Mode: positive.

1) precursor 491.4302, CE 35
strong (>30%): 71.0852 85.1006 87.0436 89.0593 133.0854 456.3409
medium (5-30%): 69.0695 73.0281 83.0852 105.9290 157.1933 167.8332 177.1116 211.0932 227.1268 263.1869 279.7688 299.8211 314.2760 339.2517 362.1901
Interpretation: Ranked ion formulas (unconfirmed): C28H59O6+ 0.16. The spectrum may be mixed. Elutes at 103 s.

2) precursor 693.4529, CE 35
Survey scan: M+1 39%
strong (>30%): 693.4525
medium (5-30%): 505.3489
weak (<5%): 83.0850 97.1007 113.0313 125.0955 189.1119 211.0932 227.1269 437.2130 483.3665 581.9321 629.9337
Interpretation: Ion formula probably C37H66NaO10+. Elutes at 104 s.
Peak assignments: 83.0850 C6H11+; 97.1007 C7H13+; 125.0955 C8H13O+; 189.1119 C9H17O4+; 211.0932 C9H16NaO4+; 227.1269 C12H19O4+; 437.2130 C21H34NaO8+; 483.3665 C28H51O6+; 693.4525 C37H66NaO10+ precursor

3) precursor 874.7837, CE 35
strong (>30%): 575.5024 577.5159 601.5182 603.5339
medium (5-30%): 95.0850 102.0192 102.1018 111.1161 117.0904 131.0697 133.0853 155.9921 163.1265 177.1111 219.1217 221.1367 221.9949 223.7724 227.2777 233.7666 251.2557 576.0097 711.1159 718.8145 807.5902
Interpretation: Ion formula probably C55H104NO6+. The spectrum may be mixed. Elutes at 104 s.
Peak assignments: 95.0850 C7H11+; 111.1161 C8H15+; 117.0904 C6H13O2+; 131.0697 C6H11O3+; 219.1217 C10H19O5+; 575.5024 C37H67O4+; 577.5159 C37H69O4+; 601.5182 C39H69O4+; 603.5339 C39H71O4+

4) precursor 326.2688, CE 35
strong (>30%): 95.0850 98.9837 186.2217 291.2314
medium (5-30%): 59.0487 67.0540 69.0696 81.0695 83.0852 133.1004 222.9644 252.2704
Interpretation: Ion formula C19H36NO3+; adduct and structure open. A better scan would help confirm this. (p = 0.97) The spectrum may be mixed. Elutes at 109 s.
Peak assignments: 59.0487 C3H7O+; 67.0540 C5H7+; 69.0696 C5H9+; 81.0695 C6H9+; 83.0852 C6H11+; 95.0850 C7H11+; 133.1004 C10H13+; 186.2217 C12H28N+; 291.2314 C19H31O2+

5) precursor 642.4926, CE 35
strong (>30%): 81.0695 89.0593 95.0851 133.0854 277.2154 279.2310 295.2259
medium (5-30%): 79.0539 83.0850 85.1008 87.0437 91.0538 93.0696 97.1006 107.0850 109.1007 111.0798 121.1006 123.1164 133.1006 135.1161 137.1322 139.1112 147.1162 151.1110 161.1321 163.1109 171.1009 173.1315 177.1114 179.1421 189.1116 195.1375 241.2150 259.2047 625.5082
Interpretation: Ion formula probably C36H68NO8+. A better scan would help confirm this. (p = 0.88). Elutes at 110 s.
Peak assignments: 79.0539 C6H7+; 81.0695 C6H9+; 83.0850 C6H11+; 85.1008 C6H13+; 87.0437 C4H7O2+; 91.0538 C7H7+; 93.0696 C7H9+; 95.0851 C7H11+; 97.1006 C7H13+; 107.0850 C8H11+; 109.1007 C8H13+; 111.0798 C7H11O+; 121.1006 C9H13+; 123.1164 C9H15+; 133.1006 C10H13+; 135.1161 C10H15+; 137.1322 C10H17+; 139.1112 C9H15O+; 147.1162 C11H15+; 151.1110 C10H15O+; 161.1321 C12H17+; 163.1109 C11H15O+; 171.1009 C9H15O3+; 173.1315 C13H17+; 179.1421 C12H19O+; 189.1116 C9H17O4+; 195.1375 C12H19O2+; 241.2150 C15H29O2+; 259.2047 C18H27O+; 277.2154 C18H29O2+; 279.2310 C18H31O2+; 295.2259 C18H31O3+

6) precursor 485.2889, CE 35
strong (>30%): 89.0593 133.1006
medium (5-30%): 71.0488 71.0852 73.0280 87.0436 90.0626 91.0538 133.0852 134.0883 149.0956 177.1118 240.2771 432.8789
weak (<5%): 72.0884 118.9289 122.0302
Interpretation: Tentatively CCCc1ccc(C2OC(C(O)CO)C3OC(c4ccc(CCC)cc4)OC(CCC)C3O2)cc1 (C29H40O6, [M+H]+). Class: Benzene and substituted derivatives. (p = 0.65) The spectrum may be mixed. Elutes at 110 s.
Chance of each structure for C29H40O6 [M+H]+: CCCc1ccc(C2OC(C(O)CO)C3OC(c4ccc(CCC)cc4)OC(CCC)C3O2)cc1 65%; not listed 35%
Peak assignments: 71.0488 C4H7O+; 71.0852 C5H11+; 73.0280 C3H5O2+; 87.0436 C4H7O2+; 91.0538 C7H7+; 133.1006 C10H13+; 149.0956 C10H13O+

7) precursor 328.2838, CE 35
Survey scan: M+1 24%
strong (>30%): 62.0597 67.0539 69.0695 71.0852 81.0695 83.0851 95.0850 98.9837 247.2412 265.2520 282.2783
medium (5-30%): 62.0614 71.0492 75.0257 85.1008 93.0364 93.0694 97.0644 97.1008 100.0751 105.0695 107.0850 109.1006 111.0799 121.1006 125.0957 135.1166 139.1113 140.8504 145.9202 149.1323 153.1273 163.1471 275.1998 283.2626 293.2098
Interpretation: C19H38NO3+; most likely C19H37NO3 as [M+H]+. No structure assigned. (p = 0.77). Elutes at 110 s.
Peak assignments: 62.0597 C2H8NO+; 67.0539 C5H7+; 69.0695 C5H9+; 71.0492 C4H7O+; 71.0852 C5H11+; 81.0695 C6H9+; 83.0851 C6H11+; 85.1008 C6H13+; 93.0694 C7H9+; 95.0850 C7H11+; 97.0644 C6H9O+; 97.1008 C7H13+; 100.0751 C5H10NO+; 105.0695 C8H9+; 107.0850 C8H11+; 109.1006 C8H13+; 111.0799 C7H11O+; 121.1006 C9H13+; 125.0957 C8H13O+; 135.1166 C10H15+; 139.1113 C9H15O+; 149.1323 C11H17+; 153.1273 C10H17O+; 163.1471 C12H19+; 247.2412 C18H31+; 265.2520 C18H33O+; 282.2783 C18H36NO+; 283.2626 C18H35O2+

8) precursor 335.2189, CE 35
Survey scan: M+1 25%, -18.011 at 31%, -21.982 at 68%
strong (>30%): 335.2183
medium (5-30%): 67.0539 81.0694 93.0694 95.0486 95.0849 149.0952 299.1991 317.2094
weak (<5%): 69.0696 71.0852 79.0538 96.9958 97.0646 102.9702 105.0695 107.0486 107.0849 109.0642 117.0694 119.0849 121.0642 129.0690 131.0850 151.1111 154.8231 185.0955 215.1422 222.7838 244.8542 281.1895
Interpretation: C18H32NaO4+; most likely C18H32O4 as [M+Na]+. No structure assigned. Another ion of the same compound would help confirm this. (p = 0.84). Elutes at 112 s.
Peak assignments: 67.0539 C5H7+; 69.0696 C5H9+; 71.0852 C5H11+; 79.0538 C6H7+; 81.0694 C6H9+; 93.0694 C7H9+; 95.0486 C6H7O+; 95.0849 C7H11+; 97.0646 C6H9O+; 105.0695 C8H9+; 107.0486 C7H7O+; 107.0849 C8H11+; 109.0642 C7H9O+; 117.0694 C9H9+; 119.0849 C9H11+; 121.0642 C8H9O+; 129.0690 C10H9+; 131.0850 C10H11+; 149.0952 C10H13O+; 151.1111 C10H15O+; 215.1422 C15H19O+; 335.2183 C18H32NaO4+ precursor

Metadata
Organism: Homo sapiens
Instrument: Obitrap ID-X Tribrid
Study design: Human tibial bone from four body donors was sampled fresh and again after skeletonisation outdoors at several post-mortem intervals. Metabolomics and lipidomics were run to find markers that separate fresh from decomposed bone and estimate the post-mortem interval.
Method: HILIC, positive ESI, metabolomics
Decomposition stage: Fresh
Time: 2-10 days (fresh, pre-placement)
Clinical group: deceased body donor
Material: tibial bone
Title: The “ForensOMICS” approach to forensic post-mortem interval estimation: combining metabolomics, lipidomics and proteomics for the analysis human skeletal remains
